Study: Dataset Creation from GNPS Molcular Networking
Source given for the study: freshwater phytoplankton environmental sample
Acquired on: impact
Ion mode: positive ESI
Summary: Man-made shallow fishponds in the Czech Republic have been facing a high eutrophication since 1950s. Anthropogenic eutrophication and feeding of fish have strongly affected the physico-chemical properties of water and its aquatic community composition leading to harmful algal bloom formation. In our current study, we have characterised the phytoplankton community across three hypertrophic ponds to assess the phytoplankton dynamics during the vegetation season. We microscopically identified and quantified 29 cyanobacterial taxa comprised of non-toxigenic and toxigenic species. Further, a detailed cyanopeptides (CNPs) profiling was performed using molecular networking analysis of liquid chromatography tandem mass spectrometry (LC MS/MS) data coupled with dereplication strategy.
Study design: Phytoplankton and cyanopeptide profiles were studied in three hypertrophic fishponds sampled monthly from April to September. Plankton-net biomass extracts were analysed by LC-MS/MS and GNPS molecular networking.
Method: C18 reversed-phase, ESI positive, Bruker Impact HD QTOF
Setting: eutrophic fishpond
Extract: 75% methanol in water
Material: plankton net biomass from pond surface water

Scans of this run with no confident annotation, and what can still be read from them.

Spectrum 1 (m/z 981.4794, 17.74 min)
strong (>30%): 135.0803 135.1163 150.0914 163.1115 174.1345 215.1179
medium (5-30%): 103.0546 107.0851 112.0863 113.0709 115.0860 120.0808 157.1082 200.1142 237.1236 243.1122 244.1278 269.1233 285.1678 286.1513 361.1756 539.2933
Small ions: 135.1163 C10H15+, 120.0808 C8H10N+, 115.0860 C5H11N2O+, 113.0709 C5H9N2O+, 112.0863 C5H10N3+, 107.0851 C8H11+, 103.0546 C8H7+.

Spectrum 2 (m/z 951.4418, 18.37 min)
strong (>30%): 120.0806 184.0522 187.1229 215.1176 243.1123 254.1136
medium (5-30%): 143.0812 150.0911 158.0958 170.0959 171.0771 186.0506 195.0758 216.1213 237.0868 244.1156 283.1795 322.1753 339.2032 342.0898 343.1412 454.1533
Small ions: 170.0959 C12H12N+, 158.0958 C11H12N+, 120.0806 C8H10N+.

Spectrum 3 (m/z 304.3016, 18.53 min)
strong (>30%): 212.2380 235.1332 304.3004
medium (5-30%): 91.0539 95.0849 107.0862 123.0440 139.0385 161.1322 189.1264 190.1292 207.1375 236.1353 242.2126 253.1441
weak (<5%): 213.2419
Ion formula C21H38N+; adduct and structure open.

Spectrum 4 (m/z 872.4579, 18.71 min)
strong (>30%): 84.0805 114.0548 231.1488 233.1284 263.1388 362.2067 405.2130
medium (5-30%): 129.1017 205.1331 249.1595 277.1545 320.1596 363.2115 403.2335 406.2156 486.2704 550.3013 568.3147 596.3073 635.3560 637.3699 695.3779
Small ions: 114.0548 C5H8NO2+, 84.0805 C5H10N+.

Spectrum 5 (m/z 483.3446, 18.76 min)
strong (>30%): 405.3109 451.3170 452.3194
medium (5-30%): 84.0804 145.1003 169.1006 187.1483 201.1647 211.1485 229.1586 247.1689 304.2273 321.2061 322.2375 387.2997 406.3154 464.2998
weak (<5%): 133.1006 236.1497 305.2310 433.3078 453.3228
Ion C26H47N2O6+, likely [M+H]+ of C26H46N2O6; structure open.
Peaks:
  m/z 451.3170 C25H43N2O5+ (loss of CH4O)
  m/z 433.3078 C25H41N2O4+ (loss of CH6O2)
  m/z 405.3109 C24H41N2O3+ (loss of C2H6O3)
  m/z 387.2997 C24H39N2O2+ (loss of C2H8O4)
  m/z 322.2375 C19H32NO3+ (loss of C7H15NO3)
  m/z 321.2061 C19H29O4+ (loss of C7H18N2O2)
  m/z 304.2273 C19H30NO2+ (loss of C7H17NO4)
  m/z 247.1689 C16H23O2+
  m/z 236.1497 C10H22NO5+
  m/z 229.1586 C16H21O+
  m/z 211.1485 C16H19+
  m/z 201.1647 C15H21+
  m/z 187.1483 C14H19+
  m/z 169.1006 C13H13+
  m/z 145.1003 C11H13+
  m/z 133.1006 C10H13+
  m/z 84.0804 C5H10N+

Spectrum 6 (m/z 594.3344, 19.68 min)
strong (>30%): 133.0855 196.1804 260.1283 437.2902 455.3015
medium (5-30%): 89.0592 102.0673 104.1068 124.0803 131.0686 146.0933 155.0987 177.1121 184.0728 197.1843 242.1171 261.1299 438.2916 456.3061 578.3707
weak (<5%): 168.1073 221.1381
Small ions: 104.1068 C5H14NO+, 89.0592 C4H9O2+.

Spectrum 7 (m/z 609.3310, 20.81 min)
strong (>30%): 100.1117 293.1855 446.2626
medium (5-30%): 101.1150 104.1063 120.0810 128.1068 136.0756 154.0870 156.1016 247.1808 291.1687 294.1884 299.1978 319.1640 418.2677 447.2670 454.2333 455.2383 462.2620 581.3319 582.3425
Tentative composition C33H45N4O7+.
Chance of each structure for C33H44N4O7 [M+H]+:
  CC(C)CC1C(=O)NC(Cc2ccccc2)C(=O)NC(C)C(=O)OC(C(C)C)C(=O)NC(Cc2ccc(O)cc2)C(=O)N1C (in silico) 0.09
  CCC(C)C1C(=O)NC(C)C(=O)NC(C(C)C)C(=O)OC(Cc2ccccc2)C(=O)NC(Cc2ccc(O)cc2)C(=O)N1C (in silico) 0.05
  other 0.86
Peaks:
  m/z 581.3319 C32H45N4O6+ (loss of CO)
  m/z 454.2333 C25H32N3O5+ (loss of C8H13NO2)
  m/z 446.2626 C24H36N3O5+ (loss of C9H9NO2)
  m/z 418.2677 C23H36N3O4+ (loss of C10H9NO3)
  m/z 319.1640 C17H23N2O4+
  m/z 299.1978 C15H27N2O4+
  m/z 293.1855 C16H25N2O3+
  m/z 291.1687 C16H23N2O3+
  m/z 247.1808 C15H23N2O+
  m/z 156.1016 C8H14NO2+
  m/z 154.0870 C8H12NO2+
  m/z 136.0756 C8H10NO+
  m/z 128.1068 C7H14NO+
  m/z 120.0810 C8H10N+
  m/z 104.1063 C5H14NO+
  m/z 100.1117 C6H14N+

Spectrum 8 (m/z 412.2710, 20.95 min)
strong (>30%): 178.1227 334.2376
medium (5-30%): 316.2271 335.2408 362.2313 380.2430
Tentative composition C22H38NO6+.
Peaks:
  m/z 380.2430 C21H34NO5+ (loss of CH4O)
  m/z 362.2313 C21H32NO4+ (loss of CH6O2)
  m/z 334.2376 C20H32NO3+ (loss of C2H6O3)
  m/z 316.2271 C20H30NO2+ (loss of C2H8O4)
  m/z 178.1227 C11H16NO+

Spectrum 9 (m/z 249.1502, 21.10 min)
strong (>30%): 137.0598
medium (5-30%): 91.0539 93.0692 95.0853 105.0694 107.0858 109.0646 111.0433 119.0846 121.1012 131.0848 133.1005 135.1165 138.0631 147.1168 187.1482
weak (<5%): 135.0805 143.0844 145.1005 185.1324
Ion C15H21O3+, likely [M+H]+ of C15H20O3; structure open.
Peaks:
  m/z 187.1482 C14H19+ (loss of CH2O3)
  m/z 185.1324 C14H17+ (loss of CH2O2 + H2O)
  m/z 147.1168 C11H15+ (loss of C4H6O3)
  m/z 145.1005 C11H13+ (loss of C4H8O3)
  m/z 143.0844 C11H11+ (loss of C4H10O3)
  m/z 137.0598 C8H9O2+ (loss of C7H12O)
  m/z 135.1165 C10H15+ (loss of C5H6O3)
  m/z 135.0805 C9H11O+ (loss of C6H10O2)
  m/z 133.1005 C10H13+ (loss of C5H8O3)
  m/z 131.0848 C10H11+ (loss of C5H10O3)
  m/z 121.1012 C9H13+ (loss of C6H8O3)
  m/z 119.0846 C9H11+ (loss of C6H10O3)
  m/z 111.0433 C6H7O2+ (loss of C9H14O)
  m/z 109.0646 C7H9O+ (loss of C8H12O2)
  m/z 107.0858 C8H11+ (loss of C7H10O3)
  m/z 105.0694 C8H9+ (loss of C7H12O3)
  m/z 95.0853 C7H11+ (loss of C8H10O3)
  m/z 93.0692 C7H9+ (loss of C8H12O3)
  m/z 91.0539 C7H7+ (loss of C8H14O3)

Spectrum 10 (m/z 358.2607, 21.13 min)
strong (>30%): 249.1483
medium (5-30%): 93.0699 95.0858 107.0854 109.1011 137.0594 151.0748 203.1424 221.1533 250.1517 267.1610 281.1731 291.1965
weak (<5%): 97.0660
Ion C19H36NO5+, likely [M+NH4]+ of C19H32O5; structure open. Some main peaks are unassigned, so the spectrum may be mixed.

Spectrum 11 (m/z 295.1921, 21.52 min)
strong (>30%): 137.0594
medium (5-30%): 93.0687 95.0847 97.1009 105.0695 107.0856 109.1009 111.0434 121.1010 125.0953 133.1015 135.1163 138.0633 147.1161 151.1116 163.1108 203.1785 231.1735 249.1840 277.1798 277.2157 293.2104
Ion C17H27O4+, likely [M+H]+ of C17H26O4; structure open.
Peaks:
  m/z 277.1798 C17H25O3+ (loss of H2O)
  m/z 249.1840 C16H25O2+ (loss of CH2O2)
  m/z 231.1735 C16H23O+ (loss of CH2O2 + H2O)
  m/z 203.1785 C15H23+ (loss of C2H4O4)
  m/z 163.1108 C11H15O+ (loss of C6H12O3)
  m/z 151.1116 C10H15O+ (loss of C7H12O3)
  m/z 147.1161 C11H15+ (loss of C6H12O4)
  m/z 137.0594 C8H9O2+ (loss of C9H18O2)
  m/z 135.1163 C10H15+ (loss of C7H12O4)
  m/z 133.1015 C10H13+ (loss of C7H14O4)
  m/z 125.0953 C8H13O+ (loss of C9H14O3)
  m/z 121.1010 C9H13+ (loss of C8H14O4)
  m/z 111.0434 C6H7O2+ (loss of C11H20O2)
  m/z 109.1009 C8H13+ (loss of C9H14O4)
  m/z 107.0856 C8H11+ (loss of C9H16O4)
  m/z 105.0695 C8H9+ (loss of C9H18O4)
  m/z 97.1009 C7H13+ (loss of C10H14O4)
  m/z 95.0847 C7H11+
  m/z 93.0687 C7H9+

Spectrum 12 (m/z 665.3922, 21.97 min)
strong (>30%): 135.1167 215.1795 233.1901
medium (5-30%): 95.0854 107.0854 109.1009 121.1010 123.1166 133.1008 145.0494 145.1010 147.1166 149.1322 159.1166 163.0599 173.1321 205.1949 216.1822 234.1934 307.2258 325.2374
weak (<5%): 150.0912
Tentative composition C36H57O11+.
Peaks:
  m/z 325.2374 C19H33O4+
  m/z 307.2258 C19H31O3+
  m/z 233.1901 C16H25O+
  m/z 215.1795 C16H23+
  m/z 205.1949 C15H25+
  m/z 173.1321 C13H17+
  m/z 163.0599 C6H11O5+
  m/z 159.1166 C12H15+
  m/z 149.1322 C11H17+
  m/z 147.1166 C11H15+
  m/z 145.1010 C11H13+
  m/z 145.0494 C6H9O4+
  m/z 135.1167 C10H15+
  m/z 133.1008 C10H13+
  m/z 123.1166 C9H15+
  m/z 121.1010 C9H13+
  m/z 109.1009 C8H13+
  m/z 107.0854 C8H11+
  m/z 95.0854 C7H11+

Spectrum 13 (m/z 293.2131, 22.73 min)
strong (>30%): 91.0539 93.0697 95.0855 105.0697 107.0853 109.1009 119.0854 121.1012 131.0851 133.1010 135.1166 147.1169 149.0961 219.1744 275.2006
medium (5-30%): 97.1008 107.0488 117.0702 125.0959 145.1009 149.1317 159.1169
A weak lead: FA 18:4;O, C18H28O3, [M+H]+.
Peaks:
  m/z 275.2006 C18H27O2+ (loss of H2O)
  m/z 219.1744 C15H23O+ (loss of C3H6O2)
  m/z 159.1169 C12H15+ (loss of C6H14O3)
  m/z 149.1317 C11H17+ (loss of C7H12O3)
  m/z 149.0961 C10H13O+ (loss of C8H16O2)
  m/z 147.1169 C11H15+ (loss of C7H14O3)
  m/z 145.1009 C11H13+ (loss of C7H16O3)
  m/z 135.1166 C10H15+ (loss of C8H14O3)
  m/z 133.1010 C10H13+ (loss of C8H16O3)
  m/z 131.0851 C10H11+ (loss of C8H18O3)
  m/z 125.0959 C8H13O+ (loss of C10H16O2)
  m/z 121.1012 C9H13+ (loss of C9H16O3)
  m/z 119.0854 C9H11+ (loss of C9H18O3)
  m/z 117.0702 C9H9+ (loss of C9H20O3)
  m/z 109.1009 C8H13+ (loss of C10H16O3)
  m/z 107.0853 C8H11+ (loss of C10H18O3)
  m/z 107.0488 C7H7O+ (loss of C11H22O2)
  m/z 105.0697 C8H9+ (loss of C10H20O3)
  m/z 97.1008 C7H13+ (loss of C11H16O3)
  m/z 95.0855 C7H11+ (loss of C11H18O3)
  m/z 93.0697 C7H9+
  m/z 91.0539 C7H7+

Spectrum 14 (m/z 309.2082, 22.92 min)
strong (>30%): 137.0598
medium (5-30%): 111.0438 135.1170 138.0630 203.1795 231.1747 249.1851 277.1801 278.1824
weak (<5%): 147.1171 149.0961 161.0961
Ion C18H29O4+, likely [M+H]+ of C18H28O4; structure open.
Peaks:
  m/z 277.1801 C17H25O3+ (loss of CH4O)
  m/z 249.1851 C16H25O2+ (loss of C2H4O2)
  m/z 231.1747 C16H23O+ (loss of C2H6O3)
  m/z 203.1795 C15H23+ (loss of C3H6O4)
  m/z 161.0961 C11H13O+ (loss of C7H16O3)
  m/z 149.0961 C10H13O+ (loss of C8H16O3)
  m/z 147.1171 C11H15+ (loss of C7H14O4)
  m/z 137.0598 C8H9O2+ (loss of C10H20O2)
  m/z 135.1170 C10H15+ (loss of C8H14O4)
  m/z 111.0438 C6H7O2+ (loss of C12H22O2)

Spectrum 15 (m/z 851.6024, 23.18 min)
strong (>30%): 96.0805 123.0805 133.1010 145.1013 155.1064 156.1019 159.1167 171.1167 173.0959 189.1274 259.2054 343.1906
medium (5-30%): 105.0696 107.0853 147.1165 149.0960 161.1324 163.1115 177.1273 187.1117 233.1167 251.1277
Small ions: 171.1167 C13H15+, 161.1324 C12H17+, 159.1167 C12H15+, 147.1165 C11H15+, 145.1013 C11H13+, 133.1010 C10H13+, 107.0853 C8H11+, 105.0696 C8H9+, 96.0805 C6H10N+.

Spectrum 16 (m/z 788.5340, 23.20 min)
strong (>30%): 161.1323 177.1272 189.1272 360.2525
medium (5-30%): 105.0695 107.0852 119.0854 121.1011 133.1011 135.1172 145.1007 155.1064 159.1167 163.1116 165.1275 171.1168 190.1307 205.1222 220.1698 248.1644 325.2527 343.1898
Small ions: 171.1168 C13H15+, 161.1323 C12H17+, 159.1167 C12H15+, 145.1007 C11H13+, 135.1172 C10H15+, 133.1011 C10H13+, 121.1011 C9H13+, 119.0854 C9H11+, 107.0852 C8H11+, 105.0695 C8H9+.

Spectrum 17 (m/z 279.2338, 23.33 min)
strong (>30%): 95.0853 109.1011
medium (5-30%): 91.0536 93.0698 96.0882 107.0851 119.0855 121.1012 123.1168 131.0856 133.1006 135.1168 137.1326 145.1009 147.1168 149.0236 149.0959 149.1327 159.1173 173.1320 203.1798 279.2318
A weak lead: FA 18:3, C18H30O2, [M+H]+.
Peaks:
  m/z 279.2318 C18H31O2+ (precursor)
  m/z 203.1798 C15H23+ (loss of C3H8O2)
  m/z 149.1327 C11H17+ (loss of C7H14O2)
  m/z 149.0959 C10H13O+ (loss of C8H18O)
  m/z 147.1168 C11H15+ (loss of C7H16O2)
  m/z 145.1009 C11H13+ (loss of C7H18O2)
  m/z 137.1326 C10H17+ (loss of C8H14O2)
  m/z 135.1168 C10H15+ (loss of C8H16O2)
  m/z 133.1006 C10H13+ (loss of C8H18O2)
  m/z 131.0856 C10H11+ (loss of C8H20O2)
  m/z 123.1168 C9H15+ (loss of C9H16O2)
  m/z 121.1012 C9H13+ (loss of C9H18O2)
  m/z 119.0855 C9H11+ (loss of C9H20O2)
  m/z 109.1011 C8H13+ (loss of C10H18O2)
  m/z 107.0851 C8H11+ (loss of C10H20O2)
  m/z 95.0853 C7H11+ (loss of C11H20O2)
  m/z 93.0698 C7H9+ (loss of C11H22O2)
  m/z 91.0536 C7H7+ (loss of C11H24O2)

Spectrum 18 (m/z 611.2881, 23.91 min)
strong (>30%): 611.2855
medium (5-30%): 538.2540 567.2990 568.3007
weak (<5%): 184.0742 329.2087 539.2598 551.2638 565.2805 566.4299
Mass differences fit CH2O2 to 565.2805, C2H4O2 to 551.2638.

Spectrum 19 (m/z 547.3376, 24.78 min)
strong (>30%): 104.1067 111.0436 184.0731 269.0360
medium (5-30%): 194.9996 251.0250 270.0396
Small ions: 104.1067 C5H14NO+. Formula candidates: C28H48N2NaO7+ 0.11.

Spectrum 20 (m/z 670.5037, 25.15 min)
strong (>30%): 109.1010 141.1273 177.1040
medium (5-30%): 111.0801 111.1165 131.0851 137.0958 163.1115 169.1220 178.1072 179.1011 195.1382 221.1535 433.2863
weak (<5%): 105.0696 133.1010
Small ions: 131.0851 C10H11+, 111.1165 C8H15+, 109.1010 C8H13+.

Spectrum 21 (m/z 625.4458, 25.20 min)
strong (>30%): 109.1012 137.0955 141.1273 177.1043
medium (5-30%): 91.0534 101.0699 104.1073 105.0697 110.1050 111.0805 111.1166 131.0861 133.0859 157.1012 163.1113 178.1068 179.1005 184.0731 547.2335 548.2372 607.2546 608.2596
Small ions: 157.1012 C12H13+, 131.0861 C10H11+, 111.1166 C8H15+, 109.1012 C8H13+, 105.0697 C8H9+, 104.1073 C5H14NO+, 101.0699 C4H9N2O+.

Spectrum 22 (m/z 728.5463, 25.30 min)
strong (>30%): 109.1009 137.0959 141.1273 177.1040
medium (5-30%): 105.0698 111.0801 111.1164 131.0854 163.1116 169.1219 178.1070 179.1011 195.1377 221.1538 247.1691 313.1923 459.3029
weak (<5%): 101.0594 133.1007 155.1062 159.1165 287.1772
Small ions: 131.0854 C10H11+, 111.1164 C8H15+, 109.1009 C8H13+, 105.0698 C8H9+.
